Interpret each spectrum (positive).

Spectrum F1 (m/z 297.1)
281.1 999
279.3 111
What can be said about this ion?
Reads as siloxane background ion. This scan alone may not settle the call. (p = 0.93). Elutes at 1992 s. CE 35.

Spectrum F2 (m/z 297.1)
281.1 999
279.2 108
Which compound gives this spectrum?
Reads as siloxane background ion. This scan alone may not settle the call. (p = 0.93). Elutes at 1995 s. CE 35.

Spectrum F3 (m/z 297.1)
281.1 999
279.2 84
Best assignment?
Reads as siloxane background ion. This scan alone may not settle the call. (p = 0.93). Elutes at 1997 s. CE 35.

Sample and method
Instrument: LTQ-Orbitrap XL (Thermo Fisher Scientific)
Sample: blank or medium control
Dataset: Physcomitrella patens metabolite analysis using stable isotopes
